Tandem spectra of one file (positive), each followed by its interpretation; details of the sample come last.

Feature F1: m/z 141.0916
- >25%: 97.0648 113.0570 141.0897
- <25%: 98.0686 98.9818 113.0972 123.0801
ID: Ion C8H13O2+, likely [M+H]+ of C8H12O2; structure open. Retention time: 1.0 min.
Peaks: 141.0897 C8H13O2+ precursor; 123.0801 C8H11O+ loss of H2O; 113.0972 C7H13O+ loss of CO; 97.0648 C6H9O+ loss of C2H4O

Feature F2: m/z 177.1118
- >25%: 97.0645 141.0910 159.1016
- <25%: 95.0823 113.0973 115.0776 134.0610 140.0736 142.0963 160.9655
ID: Ion C8H17O4+, likely [M+H]+ of C8H16O4; structure open. A better scan would help confirm this. Retention time: 1.0 min.
Peaks: 159.1016 C8H15O3+ loss of H2O; 141.0910 C8H13O2+ loss of 2 H2O; 113.0973 C7H13O+ loss of CH2O2 + H2O; 97.0645 C6H9O+ loss of C2H8O3

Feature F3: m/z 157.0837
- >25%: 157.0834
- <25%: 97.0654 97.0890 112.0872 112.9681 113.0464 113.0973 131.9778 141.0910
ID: Ion formula probably C6H14NaO3+. A better scan would help confirm this. Retention time: 1.0 min.

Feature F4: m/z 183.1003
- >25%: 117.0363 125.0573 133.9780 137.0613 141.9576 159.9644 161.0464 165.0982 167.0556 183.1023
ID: Ion formula probably C10H15O3+. This spectrum alone may not be enough to confirm it. Some main peaks are unassigned, so the spectrum may be mixed. Retention time: 1.0 min.

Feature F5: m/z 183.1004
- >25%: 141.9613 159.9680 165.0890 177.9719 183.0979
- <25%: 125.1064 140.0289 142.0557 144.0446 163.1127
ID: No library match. No formula scored well. Mass differences fit H2O to 165.0890. Retention time: 1.0 min.

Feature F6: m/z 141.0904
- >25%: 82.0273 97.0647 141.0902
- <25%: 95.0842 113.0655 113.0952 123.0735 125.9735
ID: Ion formula probably C8H13O2+. A better scan would help confirm this. Retention time: 1.1 min.
Peaks: 141.0902 C8H13O2+ precursor; 113.0952 C7H13O+ loss of CO; 97.0647 C6H9O+ loss of C2H4O; 95.0842 C7H11+ loss of CH2O2

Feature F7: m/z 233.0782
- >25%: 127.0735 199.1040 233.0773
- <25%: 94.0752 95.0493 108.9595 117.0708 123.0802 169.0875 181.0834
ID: Ion formula probably C11H14NaO4+. Another ion of the same compound would help confirm this. Retention time: 1.1 min.

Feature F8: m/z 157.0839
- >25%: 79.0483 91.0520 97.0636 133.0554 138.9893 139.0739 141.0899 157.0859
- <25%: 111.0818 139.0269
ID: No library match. No formula scored well. Mass differences fit H2O to 139.0739, C2H4O2 to 97.0636. Retention time: 1.1 min.

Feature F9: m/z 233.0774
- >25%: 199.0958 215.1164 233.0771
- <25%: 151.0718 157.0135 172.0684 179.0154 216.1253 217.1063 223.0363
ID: Ion formula probably C11H14NaO4+. Another ion of the same compound would help confirm this. Some main peaks are unassigned, so the spectrum may be mixed. Retention time: 1.1 min.

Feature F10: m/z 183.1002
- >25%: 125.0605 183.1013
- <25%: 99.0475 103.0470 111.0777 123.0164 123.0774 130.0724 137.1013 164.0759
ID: Ion formula probably C10H15O3+. A better scan would help confirm this. Some main peaks are unassigned, so the spectrum may be mixed. Retention time: 1.2 min.

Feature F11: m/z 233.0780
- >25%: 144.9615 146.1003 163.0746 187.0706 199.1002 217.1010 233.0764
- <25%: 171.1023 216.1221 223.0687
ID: Ion formula probably C11H14NaO4+. A better scan would help confirm this. Some main peaks are unassigned, so the spectrum may be mixed. Retention time: 1.2 min.

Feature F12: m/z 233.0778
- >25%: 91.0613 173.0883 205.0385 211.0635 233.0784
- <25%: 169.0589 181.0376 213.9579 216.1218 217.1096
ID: Ion formula probably C11H14NaO4+. A better scan would help confirm this. Some main peaks are unassigned, so the spectrum may be mixed. Retention time: 1.2 min.

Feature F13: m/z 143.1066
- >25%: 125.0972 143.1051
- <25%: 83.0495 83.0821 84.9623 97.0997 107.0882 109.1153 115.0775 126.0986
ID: [M+H]+ of C8H14O2; a weak lead is gamma-Octanolactone, CCCCC1CCC(=O)O1 or something close to it. Retention time: 1.3 min.

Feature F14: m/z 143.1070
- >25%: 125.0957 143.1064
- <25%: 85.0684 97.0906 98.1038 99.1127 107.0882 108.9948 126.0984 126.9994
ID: Ion formula C8H15O2+; adduct and structure open. A better scan would help confirm this. Retention time: 1.3 min.

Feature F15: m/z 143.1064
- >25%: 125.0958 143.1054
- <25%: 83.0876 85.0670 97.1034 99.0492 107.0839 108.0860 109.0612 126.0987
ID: Ion C8H15O2+, likely [M+H]+ of C8H14O2; structure open. A better scan would help confirm this. Retention time: 1.3 min.
Peaks: 143.1054 C8H15O2+ precursor; 125.0958 C8H13O+ loss of H2O; 107.0839 C8H11+ loss of 2 H2O
Structure candidates for C8H14O2 [M+H]+, most likely first: gamma-Octanolactone, CCCCC1CCC(=O)O1, p=9%; 3,6-Octanedione, CCC(=O)CCC(=O)CC, p=4%; 6-methylheptane-2,5-dione, CC(=O)CCC(=O)C(C)C, p=3%; 3-methylheptane-2,6-dione, CC(=O)CCC(C)C(C)=O, p=3%; 2,5-Octanedione, CCCC(=O)CCC(C)=O, p=3%; something else, p=78%

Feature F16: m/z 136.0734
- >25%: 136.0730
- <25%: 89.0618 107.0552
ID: Ion formula probably C6H11NNaO+. A better scan would help confirm this. Retention time: 1.4 min.

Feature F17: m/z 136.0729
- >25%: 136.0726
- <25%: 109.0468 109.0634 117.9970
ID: Ion formula probably C6H11NNaO+. A better scan would help confirm this. Retention time: 1.4 min.

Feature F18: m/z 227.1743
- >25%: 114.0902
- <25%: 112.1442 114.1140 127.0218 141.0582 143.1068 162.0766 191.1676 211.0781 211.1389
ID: Ion formula C12H23N2O2+; adduct and structure open. A better scan would help confirm this. Retention time: 1.4 min.
Peaks: 143.1068 C8H15O2+ loss of C4H8N2; 114.0902 C6H12NO+ loss of C6H11NO

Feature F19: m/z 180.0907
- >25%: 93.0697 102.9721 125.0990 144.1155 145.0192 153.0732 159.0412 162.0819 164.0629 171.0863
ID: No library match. No formula scored well. Mass differences fit H2O to 162.0819, HCl to 144.1155. Retention time: 1.4 min.

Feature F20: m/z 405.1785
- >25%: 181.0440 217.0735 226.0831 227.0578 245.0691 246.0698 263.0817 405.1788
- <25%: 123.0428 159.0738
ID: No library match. No formula scored well. Retention time: 1.4 min.

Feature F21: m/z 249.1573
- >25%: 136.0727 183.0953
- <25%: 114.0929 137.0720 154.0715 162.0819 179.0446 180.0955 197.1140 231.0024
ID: Ion formula C12H22N2NaO2+; adduct and structure open. A better scan would help confirm this. Retention time: 1.4 min.
Peaks: 137.0720 C7H9N2O+ loss of C5H13NaO; 136.0727 C6H11NNaO+ loss of C6H11NO; 114.0929 C6H12NO+ loss of C6H10NNaO

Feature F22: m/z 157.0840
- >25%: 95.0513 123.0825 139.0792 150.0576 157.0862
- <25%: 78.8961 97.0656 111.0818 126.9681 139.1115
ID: Ion formula probably C8H13O3+. A better scan would help confirm this. Some main peaks are unassigned, so the spectrum may be mixed. Retention time: 1.4 min.

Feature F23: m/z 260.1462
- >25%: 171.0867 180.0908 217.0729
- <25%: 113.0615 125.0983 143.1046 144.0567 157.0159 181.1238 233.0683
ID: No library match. No formula scored well. Small ions: 113.0615 C6H9O2+. Retention time: 1.4 min.

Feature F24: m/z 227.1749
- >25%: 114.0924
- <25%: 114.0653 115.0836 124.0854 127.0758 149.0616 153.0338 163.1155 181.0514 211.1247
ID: Ion formula C12H23N2O2+; adduct and structure open. A better scan would help confirm this. Retention time: 1.4 min.
Peaks: 127.0758 C7H11O2+ loss of C5H12N2; 114.0924 C6H12NO+ loss of C6H11NO

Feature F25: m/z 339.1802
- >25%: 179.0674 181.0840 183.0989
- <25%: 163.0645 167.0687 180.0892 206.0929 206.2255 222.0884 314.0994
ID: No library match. Formula candidates: C19H23N4O2+ (score 0.13, explains 73%). Retention time: 1.5 min.

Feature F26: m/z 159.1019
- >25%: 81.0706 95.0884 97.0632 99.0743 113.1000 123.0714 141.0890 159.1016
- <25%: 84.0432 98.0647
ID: Ion formula probably C8H15O3+. Retention time: 1.6 min.

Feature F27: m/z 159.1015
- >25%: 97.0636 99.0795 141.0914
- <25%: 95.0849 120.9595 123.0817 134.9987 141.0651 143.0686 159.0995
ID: Ion C8H15O3+, likely [M+H]+ of C8H14O3; structure open. A better scan would help confirm this. Retention time: 1.6 min.
Peaks: 143.0686 C7H11O3+ loss of CH4; 141.0914 C8H13O2+ loss of H2O; 123.0817 C8H11O+ loss of 2 H2O; 99.0795 C6H11O+ loss of C2H4O2; 97.0636 C6H9O+ loss of C2H6O2; 95.0849 C7H11+ loss of CH2O2 + H2O
Structure candidates for C8H14O3 [M+H]+, most likely first: 4-hydroxy-4-methyl-5-propan-2-yloxolan-2-one, CC(C)C1OC(=O)CC1(C)O, p=9%; 2-methyl-3,3a,4,5,6,7a-hexahydro-2H-furo[2,3-b]pyran-3-ol, CC1OC2OCCCC2C1O, p=4%; something else, p=87%

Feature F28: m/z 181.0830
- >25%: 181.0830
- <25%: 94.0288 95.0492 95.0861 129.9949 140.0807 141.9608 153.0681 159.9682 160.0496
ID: Ion formula C8H14NaO3+; adduct and structure open. Another ion of the same compound would help confirm this. Retention time: 1.6 min.

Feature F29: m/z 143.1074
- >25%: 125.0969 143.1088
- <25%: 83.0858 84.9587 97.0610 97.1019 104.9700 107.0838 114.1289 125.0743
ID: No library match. No formula scored well. Mass differences fit H2O to 125.0969, CH2O2 to 97.1019, C2H4O2 to 83.0858. Small ions: 97.1019 C7H13+, 83.0858 C6H11+. Retention time: 1.6 min.

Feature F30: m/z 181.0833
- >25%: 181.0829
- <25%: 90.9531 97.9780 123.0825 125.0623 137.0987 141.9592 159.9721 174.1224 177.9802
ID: Likely inorganic or metal-containing ion. A better scan would help confirm this. Retention time: 1.7 min.

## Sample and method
MS platform: maXis
Method: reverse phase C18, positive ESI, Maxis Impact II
Run type: blank
Data set: Lululemon clothes study
Repository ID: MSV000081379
